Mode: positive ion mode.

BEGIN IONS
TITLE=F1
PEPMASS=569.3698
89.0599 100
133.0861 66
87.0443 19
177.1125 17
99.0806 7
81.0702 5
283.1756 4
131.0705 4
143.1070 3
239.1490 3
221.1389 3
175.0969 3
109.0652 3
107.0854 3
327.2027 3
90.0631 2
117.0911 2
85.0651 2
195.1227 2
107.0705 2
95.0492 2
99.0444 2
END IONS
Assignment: Fragments with one fitting formula: 133.0861 C6H13O3+, 99.0806 C6H11O+, 89.0599 C4H9O2+, 87.0443 C4H7O2+. Often a marker: 133.0861 (polyethylene glycol unit), 89.0599 (polyethylene glycol unit); isomers are possible. Tentative formulas, best first: C31H53O9+, score 0.48. Observed at 6.5 min.

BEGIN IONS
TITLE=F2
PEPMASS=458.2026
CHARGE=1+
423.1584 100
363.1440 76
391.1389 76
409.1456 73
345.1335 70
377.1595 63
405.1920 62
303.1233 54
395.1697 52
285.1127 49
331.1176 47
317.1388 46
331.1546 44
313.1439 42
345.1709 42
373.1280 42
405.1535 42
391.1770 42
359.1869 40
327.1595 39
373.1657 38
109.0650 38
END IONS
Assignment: Ion C21H32NO10+, likely [M+NH4]+ of C21H28O10; structure open. Confidence 0.96. Observed at 6.7 min.
Assigned peaks: 395.1697 = C20H27O8+ loss of CH5NO2; 391.1389 = C20H23O8+ loss of CH9NO2; 377.1595 = C20H25O7+ loss of CH7NO3; 373.1280 = C20H21O7+ loss of CH11NO3; 363.1440 = C19H23O7+ loss of C2H9NO3; 345.1709 = C20H25O5+; 345.1335 = C19H21O6+; 331.1546 = C19H23O5+; 331.1176 = C18H19O6+; 327.1595 = C20H23O4+; 317.1388 = C18H21O5+; 313.1439 = C19H21O4+; 109.0650 = C7H9O+

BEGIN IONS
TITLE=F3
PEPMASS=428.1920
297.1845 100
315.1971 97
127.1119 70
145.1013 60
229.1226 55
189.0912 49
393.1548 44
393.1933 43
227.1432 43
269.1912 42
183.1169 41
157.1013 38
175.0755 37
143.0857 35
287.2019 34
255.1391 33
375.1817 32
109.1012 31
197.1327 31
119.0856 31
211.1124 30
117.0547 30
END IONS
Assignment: Ion C20H30NO9+, likely [M+NH4]+ of C20H26O9; structure open. A better scan would help confirm this. Confidence 0.91. Observed at 6.7 min.
Assigned peaks: 393.1548 = C20H25O8+ loss of H2O + NH3; 287.2019 = C19H27O2+; 269.1912 = C19H25O+; 255.1391 = C17H19O2+; 229.1226 = C15H17O2+; 227.1432 = C16H19O+; 211.1124 = C15H15O+; 197.1327 = C15H17+; 189.0912 = C12H13O2+; 183.1169 = C14H15+; 175.0755 = C11H11O2+; 157.1013 = C12H13+; 145.1013 = C11H13+; 143.0857 = C11H11+; 127.1119 = C8H15O+; 119.0856 = C9H11+; 117.0547 = C5H9O3+; 109.1012 = C8H13+

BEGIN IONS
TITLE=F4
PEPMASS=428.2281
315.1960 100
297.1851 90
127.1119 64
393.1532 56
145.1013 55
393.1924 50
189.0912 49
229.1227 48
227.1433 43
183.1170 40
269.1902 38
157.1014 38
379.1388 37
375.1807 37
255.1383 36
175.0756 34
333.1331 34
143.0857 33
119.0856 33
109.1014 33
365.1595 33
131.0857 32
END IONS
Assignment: Ion C21H34NO8+, likely [M+NH4]+ of C21H30O8; structure open. A better scan would help confirm this. Confidence 0.92. Observed at 6.7 min.
Assigned peaks: 393.1924 = C21H29O7+ loss of H2O + NH3; 375.1807 = C21H27O6+ loss of 2 H2O + NH3; 365.1595 = C19H25O7+ loss of C2H9NO; 333.1331 = C18H21O6+ loss of C3H13NO2; 315.1960 = C20H27O3+; 297.1851 = C20H25O2+; 269.1902 = C19H25O+; 229.1227 = C15H17O2+; 227.1433 = C16H19O+; 189.0912 = C12H13O2+; 183.1170 = C14H15+; 175.0756 = C11H11O2+; 157.1014 = C12H13+; 145.1013 = C11H13+; 143.0857 = C11H11+; 131.0857 = C10H11+; 127.1119 = C8H15O+; 119.0856 = C9H11+; 109.1014 = C8H13+

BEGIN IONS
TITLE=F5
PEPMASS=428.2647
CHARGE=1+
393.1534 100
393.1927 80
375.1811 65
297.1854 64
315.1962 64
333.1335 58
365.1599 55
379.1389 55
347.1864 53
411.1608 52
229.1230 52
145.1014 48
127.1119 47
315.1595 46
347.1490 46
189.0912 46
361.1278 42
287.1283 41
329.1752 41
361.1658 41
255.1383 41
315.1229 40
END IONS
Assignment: Ion formula probably C22H38NO7+. Much of the strong signal is not assigned to this ion. Observed at 6.7 min.

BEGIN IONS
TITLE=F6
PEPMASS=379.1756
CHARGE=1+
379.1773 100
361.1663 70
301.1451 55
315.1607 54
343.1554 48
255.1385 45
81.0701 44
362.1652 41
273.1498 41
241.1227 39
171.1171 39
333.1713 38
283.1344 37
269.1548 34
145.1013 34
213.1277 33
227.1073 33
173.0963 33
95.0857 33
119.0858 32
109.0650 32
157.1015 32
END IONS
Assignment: Ion C20H27O7+, likely [M+H]+ of C20H26O7; structure open. Confidence 0.94. Observed at 6.8 min.
Assigned peaks: 379.1773 = C20H27O7+ (precursor); 343.1554 = C20H23O5+ loss of 2 H2O; 273.1498 = C17H21O3+; 269.1548 = C18H21O2+; 255.1385 = C17H19O2+; 241.1227 = C16H17O2+; 227.1073 = C15H15O2+; 213.1277 = C15H17O+; 173.0963 = C12H13O+; 171.1171 = C13H15+; 157.1015 = C12H13+; 145.1013 = C11H13+; 119.0858 = C9H11+; 109.0650 = C7H9O+; 95.0857 = C7H11+; 81.0701 = C6H9+

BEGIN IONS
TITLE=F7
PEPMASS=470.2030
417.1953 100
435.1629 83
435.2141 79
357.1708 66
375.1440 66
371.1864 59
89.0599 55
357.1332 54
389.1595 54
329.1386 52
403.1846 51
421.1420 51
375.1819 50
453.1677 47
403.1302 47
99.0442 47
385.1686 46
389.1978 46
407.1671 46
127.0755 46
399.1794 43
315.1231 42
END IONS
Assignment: The ion is C22H32NO10+. Confidence 0.97. Observed at 6.8 min.
Assigned peaks: 403.1846 = C18H29NO9+•; 389.1595 = C21H25O7+ loss of CH7NO3; 375.1819 = C21H27O6+ loss of CH5NO4; 375.1440 = C20H23O7+ loss of C2H9NO3; 357.1708 = C21H25O5+; 357.1332 = C20H21O6+; 329.1386 = C19H21O5+; 127.0755 = C7H11O2+; 99.0442 = C5H7O2+; 89.0599 = C4H9O2+

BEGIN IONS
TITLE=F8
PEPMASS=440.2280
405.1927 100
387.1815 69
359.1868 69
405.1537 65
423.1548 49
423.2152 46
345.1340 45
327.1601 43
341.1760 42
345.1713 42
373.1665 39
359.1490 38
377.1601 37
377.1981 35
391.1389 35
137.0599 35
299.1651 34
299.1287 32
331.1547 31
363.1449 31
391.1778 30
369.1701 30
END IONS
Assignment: Ion C22H34NO8+, likely [M+NH4]+ of C22H30O8; structure open. Confidence 0.97. Observed at 6.9 min.
Assigned peaks: 387.1815 = C22H27O6+ loss of 2 H2O + NH3; 377.1601 = C20H25O7+ loss of C2H9NO; 369.1701 = C22H25O5+ loss of H9NO3; 363.1449 = C19H23O7+ loss of C3H11NO; 359.1868 = C21H27O5+ loss of CH7NO3; 359.1490 = C20H23O6+ loss of C2H11NO2; 345.1340 = C19H21O6+ loss of C3H13NO2; 341.1760 = C21H25O4+ loss of CH9NO4; 331.1547 = C19H23O5+; 327.1601 = C20H23O4+; 299.1651 = C19H23O3+; 137.0599 = C8H9O2+

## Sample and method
Source given for the study: environmental samples
Mass spectrometer: Q Exactive
Study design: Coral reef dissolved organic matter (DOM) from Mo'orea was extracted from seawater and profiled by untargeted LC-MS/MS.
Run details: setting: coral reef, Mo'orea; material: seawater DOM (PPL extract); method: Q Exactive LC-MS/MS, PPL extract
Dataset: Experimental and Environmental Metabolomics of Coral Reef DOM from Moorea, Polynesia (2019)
